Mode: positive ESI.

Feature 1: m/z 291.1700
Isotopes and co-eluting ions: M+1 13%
S >20% | 98.096 [C6H12N+]	98.060 [C5H8NO+]
M 5-20% | 77.965	63.074	70.065 [C4H8N+]	68.019
Identity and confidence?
[M+H]+ of C16H22N2O3; a weak lead is ethyl piperidinoacetylaminobenzoate, CCOC(=O)c1ccc(NC(=O)CN2CCCCC2)cc1 or something close to it. Class: Benzene and substituted derivatives. Confidence 0.52. It comes off at 13.7 min. CE 50.
Candidates for C16H22N2O3 [M+H]+, with the chance of each: ethyl piperidinoacetylaminobenzoate, CCOC(=O)c1ccc(NC(=O)CN2CCCCC2)cc1, p=37%; CN1CCCCC1C(=O)NC(Cc1ccccc1)C(=O)O, p=5%; other, p=58%

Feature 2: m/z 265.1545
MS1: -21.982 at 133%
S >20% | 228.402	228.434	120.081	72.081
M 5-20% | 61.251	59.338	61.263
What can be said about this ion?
[M+H]+ of C14H20N2O3; probably Phenylalanylvaline, CC(C)C(NC(=O)C(N)Cc1ccccc1)C(=O)O or a near isomer. Some main peaks are unassigned, so the spectrum may be mixed. It comes off at 13.7 min. CE 50.

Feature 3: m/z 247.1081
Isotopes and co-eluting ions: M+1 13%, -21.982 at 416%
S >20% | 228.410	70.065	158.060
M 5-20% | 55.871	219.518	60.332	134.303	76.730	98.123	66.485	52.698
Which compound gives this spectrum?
The ion is C8H20N2NaO3S+. Another ion of the same compound would help confirm this. Some main peaks are unassigned, so the spectrum may be mixed. It comes off at 13.3 min. CE 50.

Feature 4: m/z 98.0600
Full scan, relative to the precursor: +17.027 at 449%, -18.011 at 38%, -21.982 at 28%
S >20% | 70.065 [C4H8N+]	98.061 [C5H8NO+ precursor]	55.018 [C3H3O+]	48.064
Best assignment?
Likely formula C5H7NO ([M+H]+, ion C5H8NO+). Confidence 0.74. It comes off at 13.4 min. CE 50.
Candidates, with the chance of each: Proline, O=C(O)C1CCCN1 as [M+H-H2O]+, p=9%; 3-prop-2-enylaziridin-2-one, C=CCC1NC1=O as [M+H]+, p=4%; other, p=87%

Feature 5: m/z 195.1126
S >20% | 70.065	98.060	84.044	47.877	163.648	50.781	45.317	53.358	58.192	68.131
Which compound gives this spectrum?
The ion is C10H15N2O2+. Some main peaks are unassigned, so the spectrum may be mixed. The spectrum may be mixed. It comes off at 13.6 min. CE 50.

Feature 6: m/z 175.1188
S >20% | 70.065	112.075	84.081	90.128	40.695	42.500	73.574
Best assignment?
Likely formula C6H14N4O2 ([M+H]+, ion C6H15N4O2+). The spectrum may be mixed. It comes off at 13.6 min. CE 50.

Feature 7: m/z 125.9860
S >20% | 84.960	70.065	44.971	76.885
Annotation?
Reads as inorganic or metal-containing ion. Confidence 0.65. It comes off at 13.5 min. CE 50.

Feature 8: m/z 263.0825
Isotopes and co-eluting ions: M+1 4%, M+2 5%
S >20% | 70.065 [C4H8N+]
M 5-20% | 228.428	106.953 [C3KO2+]	246.174	141.615
What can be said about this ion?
The ion is C8H20KN2O3S+. Class: Organic sulfonic acids and derivatives. Another ion of the same compound would help confirm this. Confidence 0.98. It comes off at 13.4 min. CE 50.

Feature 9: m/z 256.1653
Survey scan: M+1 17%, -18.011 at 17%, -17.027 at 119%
S >20% | 211.144 [C11H19N2O2+]	112.075 [C6H10NO+]	84.081 [C5H10N+]	109.896	89.056	54.032	75.903
What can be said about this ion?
The ion is C12H22N3O3+. Class: Carboxylic acids and derivatives. A better scan would help confirm this. Confidence 0.97. It comes off at 13.5 min. CE 50.

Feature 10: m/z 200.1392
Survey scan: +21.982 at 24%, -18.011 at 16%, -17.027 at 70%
S >20% | 99.055 [C4H7N2O+]	86.430
Identity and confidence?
The ion is C9H18N3O2+. A better scan would help confirm this. Confidence 0.97. It comes off at 13.7 min. CE 50.

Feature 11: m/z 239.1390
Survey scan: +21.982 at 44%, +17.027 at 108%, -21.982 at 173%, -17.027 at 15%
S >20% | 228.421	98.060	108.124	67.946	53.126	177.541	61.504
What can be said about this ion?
The ion is C12H19N2O3+. A better scan would help confirm this. Some main peaks are unassigned, so the spectrum may be mixed. It comes off at 13.6 min. CE 50.

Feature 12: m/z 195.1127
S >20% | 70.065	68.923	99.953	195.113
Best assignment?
Best ion formula, uncertain: C10H15N2O2+. The spectrum may be mixed. It comes off at 13.5 min. CE 50.

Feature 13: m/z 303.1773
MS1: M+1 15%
S >20% | 70.065 [C4H8N+]	158.092 [C6H12N3O2+]	175.119 [C6H15N4O2+]	116.070 [C5H10NO2+]	120.157
Identity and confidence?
The ion is C11H23N6O4+. A better scan would help confirm this. Confidence 0.97. It comes off at 13.5 min. CE 50.

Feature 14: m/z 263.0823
S >20% | 70.065 [C4H8N+]	228.426
M 5-20% | 228.394	56.724	61.010 [C2H5S+]	87.057	108.568	165.564	61.307	123.693
What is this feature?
Best ion formula, uncertain: C8H20KN2O3S+. Another ion of the same compound would help confirm this. Confidence 0.81. The spectrum may be mixed. It comes off at 13.5 min. CE 50.

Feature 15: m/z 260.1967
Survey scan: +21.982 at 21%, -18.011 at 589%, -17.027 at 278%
S >20% | 84.081 [C5H10N+]	146.944	86.096 [C5H12N+]	238.207	176.926
Identity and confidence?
Likely formula C12H25N3O3 ([M+H]+, ion C12H26N3O3+). Class: Carboxylic acids and derivatives. A better scan would help confirm this. Confidence 0.91. It comes off at 13.6 min. CE 50.

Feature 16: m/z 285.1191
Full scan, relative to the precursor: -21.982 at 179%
S >20% | 110.071 [C5H8N3+]
M 5-20% | 83.060 [C4H7N2+]	140.143	77.073	84.926	222.184	142.004	87.015
What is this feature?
Best ion formula, uncertain: C11H17N4O5+. Confidence 0.55. It comes off at 13.5 min. CE 50.
Candidates for C11H16N4O5 [M+H]+, with the chance of each: Histidylglutamic acid, NC(Cc1c[nH]cn1)C(=O)NC(CCC(=O)O)C(=O)O, p=22%; gamma-Glu-His, NC(CCC(=O)NC(Cc1cnc[nH]1)C(=O)O)C(=O)O, p=6%; other, p=72%

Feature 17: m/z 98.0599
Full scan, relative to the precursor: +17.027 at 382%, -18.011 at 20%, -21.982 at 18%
S >20% | 70.065 [C4H8N+]	55.213
Identity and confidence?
The ion is C5H8NO+. Another ion of the same compound would help confirm this. Confidence 0.98. It comes off at 13.6 min. CE 50.

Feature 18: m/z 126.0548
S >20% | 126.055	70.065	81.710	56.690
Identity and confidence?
Best ion formula, uncertain: C6H8NO2+. A better scan would help confirm this. The spectrum may be mixed. It comes off at 13.7 min. CE 50.

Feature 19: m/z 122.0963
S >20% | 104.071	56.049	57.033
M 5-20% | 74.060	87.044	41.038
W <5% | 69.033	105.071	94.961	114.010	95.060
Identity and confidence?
The ion is C8H12N+. The spectrum may be mixed. It comes off at 13.4 min. CE 50.

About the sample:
Species: Escherichia coli
Instrument: Thermo Orbitrap Exploris 240
Sample metadata: strain: clinical isolate; material: culture supernatant; dose: 4x MIC; time: 4 h
Dataset: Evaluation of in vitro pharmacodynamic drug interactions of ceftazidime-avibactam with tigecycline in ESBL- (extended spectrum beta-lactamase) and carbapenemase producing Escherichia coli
